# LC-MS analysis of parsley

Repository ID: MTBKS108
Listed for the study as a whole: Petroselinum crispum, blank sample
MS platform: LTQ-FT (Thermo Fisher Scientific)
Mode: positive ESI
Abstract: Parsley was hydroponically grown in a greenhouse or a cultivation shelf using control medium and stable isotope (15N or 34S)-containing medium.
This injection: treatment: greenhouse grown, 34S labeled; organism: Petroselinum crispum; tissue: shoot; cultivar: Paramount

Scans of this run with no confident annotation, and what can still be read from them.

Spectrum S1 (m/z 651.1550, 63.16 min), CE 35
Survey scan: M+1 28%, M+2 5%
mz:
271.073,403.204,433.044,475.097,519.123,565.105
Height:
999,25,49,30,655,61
Formula candidates: C21H37N2O17P2+ 0.23.

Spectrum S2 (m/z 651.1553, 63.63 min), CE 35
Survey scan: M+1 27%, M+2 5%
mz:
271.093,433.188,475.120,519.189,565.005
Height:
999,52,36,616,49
Formula candidates: C21H37N2O17P2+ 0.30.

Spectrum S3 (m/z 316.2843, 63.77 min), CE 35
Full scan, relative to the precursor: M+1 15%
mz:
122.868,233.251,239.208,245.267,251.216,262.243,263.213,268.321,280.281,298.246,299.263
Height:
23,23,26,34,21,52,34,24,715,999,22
Tentative composition C18H38NO3+. Some main peaks are unassigned, so the spectrum may be mixed.

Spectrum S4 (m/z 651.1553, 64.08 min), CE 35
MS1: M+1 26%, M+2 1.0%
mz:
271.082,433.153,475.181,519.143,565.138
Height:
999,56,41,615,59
The ion is C29H31O17+. This scan alone may not settle the call.
Fragment ions: m/z 271.082 C12H15O7+

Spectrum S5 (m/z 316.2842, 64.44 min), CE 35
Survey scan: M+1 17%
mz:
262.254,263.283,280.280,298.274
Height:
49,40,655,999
Tentative composition C18H38NO3+. This scan alone may not settle the call.
Candidates for C18H34O3 [M+NH4]+, with the chance of each: 11% FA 18:1+1O, CCCCCCCCC1OC1CCCCCCCC(=O)O; 89% not listed
Fragment ions: m/z 262.254 C18H32N+ (3 H2O lost); m/z 298.274 C18H36NO2+ (H2O lost)

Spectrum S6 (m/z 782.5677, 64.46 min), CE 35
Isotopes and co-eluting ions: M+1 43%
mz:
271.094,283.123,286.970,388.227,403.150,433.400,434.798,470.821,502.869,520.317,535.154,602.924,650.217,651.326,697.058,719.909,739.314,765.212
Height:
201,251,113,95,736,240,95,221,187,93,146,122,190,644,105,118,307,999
Tentative composition C44H81NO8P+. This scan alone may not settle the call. Some main peaks are unassigned, so the spectrum may be mixed.

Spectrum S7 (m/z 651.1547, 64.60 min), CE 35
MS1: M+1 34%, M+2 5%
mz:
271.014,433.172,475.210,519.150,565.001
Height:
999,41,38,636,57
The ion is C29H31O17+. This scan alone may not settle the call.

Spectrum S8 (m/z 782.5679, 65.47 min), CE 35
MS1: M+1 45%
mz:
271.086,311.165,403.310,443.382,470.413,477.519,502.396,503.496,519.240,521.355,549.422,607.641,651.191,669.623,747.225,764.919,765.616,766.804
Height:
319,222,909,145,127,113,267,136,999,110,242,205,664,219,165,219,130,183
Tentative composition C44H81NO8P+. This scan alone may not settle the call. Some main peaks are unassigned, so the spectrum may be mixed.

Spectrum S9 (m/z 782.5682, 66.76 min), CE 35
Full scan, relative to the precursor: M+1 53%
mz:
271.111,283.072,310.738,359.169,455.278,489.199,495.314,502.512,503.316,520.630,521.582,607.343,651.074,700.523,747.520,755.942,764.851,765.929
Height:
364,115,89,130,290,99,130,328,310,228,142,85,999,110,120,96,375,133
Tentative composition C44H81NO8P+.

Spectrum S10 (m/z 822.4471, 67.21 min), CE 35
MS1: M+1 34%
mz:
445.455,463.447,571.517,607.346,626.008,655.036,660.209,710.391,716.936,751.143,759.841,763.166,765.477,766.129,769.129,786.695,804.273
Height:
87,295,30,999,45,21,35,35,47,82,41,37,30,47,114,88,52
Tentative composition C39H68NO17+.

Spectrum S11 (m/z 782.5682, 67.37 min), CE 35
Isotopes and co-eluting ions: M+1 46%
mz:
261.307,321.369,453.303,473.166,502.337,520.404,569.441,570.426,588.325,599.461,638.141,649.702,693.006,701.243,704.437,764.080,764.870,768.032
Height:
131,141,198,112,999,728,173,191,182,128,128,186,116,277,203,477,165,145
Tentative composition C44H81NO8P+.

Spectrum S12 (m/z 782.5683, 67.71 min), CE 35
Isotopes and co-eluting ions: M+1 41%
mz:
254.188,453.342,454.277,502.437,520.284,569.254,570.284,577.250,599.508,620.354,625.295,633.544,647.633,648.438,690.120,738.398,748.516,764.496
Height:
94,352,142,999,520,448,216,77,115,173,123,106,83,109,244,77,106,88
Tentative composition C44H81NO8P+. Some main peaks are unassigned, so the spectrum may be mixed.

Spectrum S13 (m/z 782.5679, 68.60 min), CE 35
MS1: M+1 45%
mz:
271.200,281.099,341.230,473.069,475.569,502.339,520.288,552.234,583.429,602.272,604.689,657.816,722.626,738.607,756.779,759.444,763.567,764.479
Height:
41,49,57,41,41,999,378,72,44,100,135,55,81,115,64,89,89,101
Tentative composition C44H81NO8P+.

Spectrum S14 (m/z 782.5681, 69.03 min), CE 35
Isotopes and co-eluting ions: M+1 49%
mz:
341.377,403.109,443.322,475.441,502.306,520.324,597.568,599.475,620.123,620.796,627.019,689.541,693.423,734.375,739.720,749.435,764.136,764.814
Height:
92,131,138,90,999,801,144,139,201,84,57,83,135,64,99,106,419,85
A weak lead: PC 36:4, C44H80NO8P, [M+H]+.

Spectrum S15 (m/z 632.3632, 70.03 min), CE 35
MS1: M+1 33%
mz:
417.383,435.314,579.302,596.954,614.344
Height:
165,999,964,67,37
Unknown.
